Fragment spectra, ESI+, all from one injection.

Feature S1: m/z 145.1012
STRONG (above 10% of base peak): 105.0700 [C8H9+] / 117.0700 [C9H9+] / 122.0195 / 145.1014 [C11H13+ precursor]
WEAK (below 10%): 52.9273 / 67.0545 / 85.0284 / 91.0542 [C7H7+] / 115.0544 [C9H7+] / 121.9664 / 129.0697 [C10H9+] / 130.0779 [C10H10+•] / 143.0858
Result: The ion is C11H13+. Retention 4.5 min.
Candidates for C11H14O [M+H-H2O]+, with the chance of each: 4-methyl-1,2,3,4-tetrahydronaphthalen-1-ol, CC1CCC(O)c2ccccc21 0.04; 1-methyl-3,4-dihydro-2H-naphthalen-1-ol, CC1(O)CCCc2ccccc21 0.04; 2,2-dimethyl-1,3-dihydroinden-1-ol, CC1(C)Cc2ccccc2C1O 0.03; none of these 0.89

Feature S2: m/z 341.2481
STRONG (above 10% of base peak): 171.1172 [C13H15+] / 300.1960 / 341.2484 [C23H33O2+ precursor]
WEAK (below 10%): 81.0701 [C6H9+] / 93.0702 [C7H9+] / 95.0497 [C6H7O+] / 120.8427 / 145.1014 [C11H13+] / 161.1326 [C12H17+] / 187.1480 [C14H19+] / 199.1480 [C15H19+] / 213.1304 / 213.1649 [C16H21+] / 231.1371 [C15H19O2+] / 263.9655 / 279.2126 / 305.2257 [C23H29+] / 323.2388 [C23H31O+]
Result: Best ion formula, uncertain: C23H33O2+. Retention 4.6 min.

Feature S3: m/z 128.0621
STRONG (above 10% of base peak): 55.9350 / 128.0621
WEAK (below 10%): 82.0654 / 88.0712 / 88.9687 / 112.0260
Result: Reads as inorganic or metal-containing ion. This scan alone may not settle the call. Retention 4.6 min.

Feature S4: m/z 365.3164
STRONG (above 10% of base peak): 70.0654 [C4H8N+] / 72.0811 [C4H10N+] / 95.0855 [C7H11+] / 348.2906 [C22H38NO2+] / 365.3170 [C22H41N2O2+ precursor]
WEAK (below 10%): 67.0545 [C5H7+] / 81.0701 [C6H9+] / 93.0700 [C7H9+] / 105.0700 [C8H9+] / 107.0857 [C8H11+] / 109.1017 [C8H13+] / 121.1011 [C9H13+] / 133.1007 [C10H13+] / 135.1164 [C10H15+] / 159.1167 [C12H15+] / 258.2138 / 330.2797 [C22H36NO+]
Result: A weak lead: FA 18:3;O amide of putrescine, C22H40N2O2, [M+H]+. Retention 4.6 min.

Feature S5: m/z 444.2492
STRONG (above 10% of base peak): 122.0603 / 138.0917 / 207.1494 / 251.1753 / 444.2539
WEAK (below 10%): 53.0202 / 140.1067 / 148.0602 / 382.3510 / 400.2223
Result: Formula candidates: C24H34N3O5+ (87% of fragment height). If right, neutral C24H33N3O5, [M+H]+. Under C24H34N3O5+: peaks explained: 400.2223 C22H30N3O4+, 251.1753 C14H23N2O2+, 207.1494 C12H19N2O+, 148.0602 C5H10NO4+, 140.1067 C8H14NO+, 138.0917 C8H12NO+, 122.0603 C7H8NO+. Retention 4.7 min.

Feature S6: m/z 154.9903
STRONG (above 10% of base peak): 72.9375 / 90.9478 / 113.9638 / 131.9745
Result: Reads as inorganic or metal-containing ion. Retention 4.7 min.

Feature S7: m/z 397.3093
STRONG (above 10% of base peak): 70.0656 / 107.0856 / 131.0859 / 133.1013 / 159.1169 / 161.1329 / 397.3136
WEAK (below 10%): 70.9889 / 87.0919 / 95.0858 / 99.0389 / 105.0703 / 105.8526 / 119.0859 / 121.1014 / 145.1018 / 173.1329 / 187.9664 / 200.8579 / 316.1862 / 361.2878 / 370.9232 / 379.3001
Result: By mass alone: 173.1329 C13H17+, 161.1329 C12H17+, 159.1169 C12H15+, 145.1018 C11H13+, 133.1013 C10H13+, 131.0859 C10H11+, 121.1014 C9H13+, 119.0859 C9H11+, 107.0856 C8H11+, 105.0703 C8H9+, 95.0858 C7H11+, 87.0919 C4H11N2+, 70.0656 C4H8N+. Retention 4.8 min.

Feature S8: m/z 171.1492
STRONG (above 10% of base peak): 55.0547 [C4H7+] / 72.0446 [C3H6NO+] / 83.0857 [C6H11+] / 89.0712 [C3H9N2O+] / 143.0854 / 148.9774 / 156.0939 / 171.1495 [C9H19N2O+ precursor]
WEAK (below 10%): 66.9124 / 91.0709 / 106.8882 / 116.9718 / 129.0704 / 130.9663
Result: [M+H]+ of C9H18N2O; best candidate, uncertain: 3-Cyclohexyl-1,1-dimethylurea, CN(C)C(=O)NC1CCCCC1. Retention 4.8 min.
Candidates for C9H18N2O [M+H]+, with the chance of each: 3-Cyclohexyl-1,1-dimethylurea, CN(C)C(=O)NC1CCCCC1 0.54; none of these 0.46

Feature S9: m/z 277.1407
STRONG (above 10% of base peak): 93.0699 [C7H9+] / 277.1410 [C14H22NaO4+ precursor]
WEAK (below 10%): 57.0350 / 57.0706 [C4H9+] / 67.0547 [C5H7+] / 79.0546 [C6H7+] / 81.0701 [C6H9+] / 95.0857 [C7H11+] / 107.0854 [C8H11+] / 109.1016 [C8H13+] / 121.1017 [C9H13+] / 135.1164 [C10H15+] / 147.1179 [C11H15+] / 163.1482 [C12H19+]
Result: Ion C14H22NaO4+, likely [M+Na]+ of C14H22O4; structure open. Retention 4.8 min.

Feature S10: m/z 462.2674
STRONG (above 10% of base peak): 126.0221 [C2H8NO3S+] / 147.1169 [C11H15+] / 159.1170 [C12H15+] / 199.1480 [C15H19+] / 208.0647 [C7H14NO4S+] / 209.1330 [C16H17+] / 213.1631 [C16H21+] / 227.1440 [C16H19O+] / 227.1798 [C17H23+] / 319.2418 [C24H31+] / 337.2525 [C24H33O+] / 462.2656 [C26H40NO4S+ precursor]
WEAK (below 10%): 81.0703 [C6H9+] / 85.0647 / 93.0704 / 95.0855 [C7H11+] / 105.0699 [C8H9+] / 107.0857 [C8H11+] / 109.1015 [C8H13+] / 119.0859 [C9H11+] / 121.1017 / 131.0854 [C10H11+] / 133.1012 [C10H13+] / 143.0863 [C11H11+] / 145.1017 [C11H13+] / 157.1014 [C12H13+] / 183.1166 [C14H15+] / 185.1328 [C14H17+] / 187.1480 [C14H19+] / 211.1496 / 237.1636 / 241.1593 [C17H21O+] / 241.1953 [C18H25+] / 320.2422 / 338.2560 / 419.6541
Result: Best ion formula, uncertain: C26H40NO4S+. Retention 4.8 min.

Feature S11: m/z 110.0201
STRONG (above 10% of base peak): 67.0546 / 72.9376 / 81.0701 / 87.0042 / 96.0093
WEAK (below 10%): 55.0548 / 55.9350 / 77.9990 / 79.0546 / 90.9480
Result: Reads as magnesium adduct ion (MgC2H4N3O+). This scan alone may not settle the call. Retention 4.9 min.

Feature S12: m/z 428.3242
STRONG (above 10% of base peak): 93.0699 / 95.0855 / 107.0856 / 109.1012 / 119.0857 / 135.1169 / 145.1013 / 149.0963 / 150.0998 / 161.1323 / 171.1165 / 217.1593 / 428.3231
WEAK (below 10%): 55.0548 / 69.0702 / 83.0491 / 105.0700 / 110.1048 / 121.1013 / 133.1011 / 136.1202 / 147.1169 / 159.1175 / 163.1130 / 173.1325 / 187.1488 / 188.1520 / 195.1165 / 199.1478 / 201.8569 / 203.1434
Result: Best ion formula, uncertain: C28H43O3+. The selected precursor is its M+1 isotope peak. Retention 4.9 min.

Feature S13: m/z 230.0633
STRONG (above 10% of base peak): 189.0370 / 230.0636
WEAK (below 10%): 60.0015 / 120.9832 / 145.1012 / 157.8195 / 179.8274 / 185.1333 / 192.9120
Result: Best ion formula, uncertain: C13H12NOS+. This scan alone may not settle the call. Retention 4.9 min.

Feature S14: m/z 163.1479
STRONG (above 10% of base peak): 72.9374 / 81.0701 [C6H9+] / 93.0699 [C7H9+] / 95.0857 [C7H11+] / 107.0856 [C8H11+] / 113.9638 / 121.1013 [C9H13+] / 131.9744 / 135.1171 [C10H15+] / 163.1483 [C12H19+ precursor]
WEAK (below 10%): 63.9459 / 69.0705 [C5H9+] / 71.9293 / 79.0545 [C6H7+] / 83.0858 [C6H11+] / 84.9629 / 90.9478 / 117.0696 / 131.0490 / 135.0808 / 145.1011
Result: The ion is C12H19+. This scan alone may not settle the call. Retention 4.9 min.

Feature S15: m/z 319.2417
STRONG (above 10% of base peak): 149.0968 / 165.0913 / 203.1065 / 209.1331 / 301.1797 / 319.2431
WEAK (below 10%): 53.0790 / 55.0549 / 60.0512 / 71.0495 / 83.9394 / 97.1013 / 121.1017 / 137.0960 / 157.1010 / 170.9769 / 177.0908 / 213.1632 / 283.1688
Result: The ion is C24H31+. This scan alone may not settle the call. Some main peaks are unassigned, so the spectrum may be mixed. Retention 4.9 min.

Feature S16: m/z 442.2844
STRONG (above 10% of base peak): 95.0857 [C7H11+] / 109.1012 [C8H13+] / 121.1013 [C9H13+] / 442.2864 [C29H36N3O+ precursor]
WEAK (below 10%): 56.0677 / 57.9393 / 61.8930 / 96.0891 / 107.0857 [C8H11+] / 111.0804 [C7H11O+] / 133.1010 [C10H13+] / 135.1175 [C10H15+] / 147.1169 [C11H15+] / 159.8429 / 161.1334 [C12H17+] / 185.7787 / 202.1322 / 311.1128 / 352.2529 [C23H32N2O+•] / 410.4047
Result: Ion C29H36N3O+, likely [M+H]+ of C29H35N3O; structure open. Retention 5.0 min.
Candidates for C29H35N3O [M+H]+, with the chance of each: CC(C=CC1=C(C)C(n2ccnc2)CCC1(C)C)=CC=CC(C)=CC(=O)Nc1ccccc1 0.39; C=CC1(O)CCC2C3CCC4Cc5nc6nc7ccccc7n6cc5CC4(C)C3CCC21C 0.03; none of these 0.58

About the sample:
Organism: Mus musculus
Mass spectrometer: Q Exactive
Run details: strain: C57BL/6N; social defeat: SHC; treatment: heat-killed Mycobacterium vaccae immunization (vs vehicle); material: feces; latitude and longitude as deposited: 40.10 N, 107.25 W; setting: normal light:dark cycle; method: C18 reverse phase, positive mode, Q Exactive; time: day 62
Project: ONR Primary - Stool
